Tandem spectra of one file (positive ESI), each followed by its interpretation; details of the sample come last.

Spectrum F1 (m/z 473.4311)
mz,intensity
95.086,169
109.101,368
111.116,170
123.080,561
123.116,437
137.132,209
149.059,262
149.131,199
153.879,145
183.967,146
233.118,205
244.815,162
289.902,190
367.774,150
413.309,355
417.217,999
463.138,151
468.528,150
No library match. No formula scored well. By mass alone: 137.132 C10H17+, 123.116 C9H15+, 109.101 C8H13+, 95.086 C7H11+. Retention 1660 s.

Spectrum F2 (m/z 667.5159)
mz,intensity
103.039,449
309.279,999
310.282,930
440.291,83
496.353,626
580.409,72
Likely inorganic or metal-containing ion. A better scan would help confirm this. Retention 1657 s.

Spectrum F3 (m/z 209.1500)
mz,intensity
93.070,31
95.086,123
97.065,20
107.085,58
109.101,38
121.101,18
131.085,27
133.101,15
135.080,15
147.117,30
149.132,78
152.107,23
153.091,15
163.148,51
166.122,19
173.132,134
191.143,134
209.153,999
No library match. No formula scored well. Retention 1659 s.

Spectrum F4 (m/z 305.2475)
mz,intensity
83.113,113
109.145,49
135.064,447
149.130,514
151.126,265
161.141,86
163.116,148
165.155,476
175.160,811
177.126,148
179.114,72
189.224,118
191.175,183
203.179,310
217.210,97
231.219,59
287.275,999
Ion formula probably C20H33O2+. A better scan would help confirm this. Some main peaks are unassigned, so the spectrum may be mixed. Retention 1649 s.

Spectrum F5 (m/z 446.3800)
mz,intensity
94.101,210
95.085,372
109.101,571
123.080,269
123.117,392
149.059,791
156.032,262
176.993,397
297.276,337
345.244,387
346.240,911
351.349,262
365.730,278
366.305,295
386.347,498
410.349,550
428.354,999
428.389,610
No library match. No formula scored well. By mass alone: 123.117 C9H15+, 109.101 C8H13+, 95.085 C7H11+. Retention 1663 s.

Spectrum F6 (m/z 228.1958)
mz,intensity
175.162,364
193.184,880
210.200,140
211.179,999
Ion formula C13H26NO2+; adduct and structure open. A better scan would help confirm this. Some main peaks are unassigned, so the spectrum may be mixed. Retention 1654 s.

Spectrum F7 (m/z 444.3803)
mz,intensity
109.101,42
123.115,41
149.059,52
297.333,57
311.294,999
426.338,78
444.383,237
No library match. Formula candidates: C29H50NO2+, score 0.25. Retention 1649 s.

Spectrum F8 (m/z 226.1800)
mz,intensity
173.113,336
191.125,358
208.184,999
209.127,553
Ion formula C13H24NO2+; adduct and structure open. A better scan would help confirm this. Some main peaks are unassigned, so the spectrum may be mixed. Retention 1656 s.

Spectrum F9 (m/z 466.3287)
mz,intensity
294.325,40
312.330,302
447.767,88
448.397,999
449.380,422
Ion formula C23H49NO6P+; adduct and structure open. A better scan would help confirm this. Some main peaks are unassigned, so the spectrum may be mixed. Retention 1643 s.

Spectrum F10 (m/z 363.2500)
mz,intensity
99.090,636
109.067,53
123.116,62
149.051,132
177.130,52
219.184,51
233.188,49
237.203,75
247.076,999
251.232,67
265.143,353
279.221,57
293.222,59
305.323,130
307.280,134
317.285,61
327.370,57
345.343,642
Ion formula probably C22H35O4+. A better scan would help confirm this. Some main peaks are unassigned, so the spectrum may be mixed. Retention 1644 s.

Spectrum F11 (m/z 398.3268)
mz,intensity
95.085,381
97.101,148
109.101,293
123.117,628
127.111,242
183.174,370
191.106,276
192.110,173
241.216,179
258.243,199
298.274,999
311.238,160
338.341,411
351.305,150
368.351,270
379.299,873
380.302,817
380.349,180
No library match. No formula scored well. By mass alone: 123.117 C9H15+, 109.101 C8H13+, 97.101 C7H13+, 95.085 C7H11+. Retention 1671 s.

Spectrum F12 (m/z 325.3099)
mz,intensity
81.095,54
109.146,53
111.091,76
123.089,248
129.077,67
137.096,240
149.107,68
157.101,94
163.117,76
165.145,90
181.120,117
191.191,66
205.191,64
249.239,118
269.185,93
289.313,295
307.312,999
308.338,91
Ion formula probably C21H41O2+. A better scan would help confirm this. Some main peaks are unassigned, so the spectrum may be mixed. Retention 1670 s.

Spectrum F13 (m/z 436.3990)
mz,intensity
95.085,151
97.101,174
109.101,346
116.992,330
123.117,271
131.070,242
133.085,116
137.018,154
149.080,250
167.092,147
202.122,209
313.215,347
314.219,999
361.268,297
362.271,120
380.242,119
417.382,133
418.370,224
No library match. No formula scored well. By mass alone: 123.117 C9H15+, 109.101 C8H13+, 97.101 C7H13+, 95.085 C7H11+. Retention 1664 s.

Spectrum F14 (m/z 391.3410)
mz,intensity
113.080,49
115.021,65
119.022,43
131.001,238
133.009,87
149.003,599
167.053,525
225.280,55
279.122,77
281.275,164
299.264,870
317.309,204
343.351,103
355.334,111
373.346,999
Ion formula C22H47O5+; adduct and structure open. A better scan would help confirm this. Some main peaks are unassigned, so the spectrum may be mixed. Retention 1653 s.

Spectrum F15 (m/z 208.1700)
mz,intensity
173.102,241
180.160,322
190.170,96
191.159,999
Ion formula C13H22NO+; adduct and structure open. A better scan would help confirm this. Some main peaks are unassigned, so the spectrum may be mixed. Retention 1667 s.

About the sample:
Sample origin: Homo sapiens
MS platform: LTQ Orbitrap Velos
Study design: Lipidomics of primary human airway epithelial cells infected with icMERS-CoV or mock-infected, sampled over a 0-48 h time course. The study asks how the host lipid profile changes during coronavirus infection.
Preparation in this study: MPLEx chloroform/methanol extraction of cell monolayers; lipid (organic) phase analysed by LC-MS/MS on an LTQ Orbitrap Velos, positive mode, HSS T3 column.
Time: 36 h
Treatment: mock infection
Method: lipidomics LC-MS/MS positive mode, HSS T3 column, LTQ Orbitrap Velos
Material: primary human airway epithelial cells
Project: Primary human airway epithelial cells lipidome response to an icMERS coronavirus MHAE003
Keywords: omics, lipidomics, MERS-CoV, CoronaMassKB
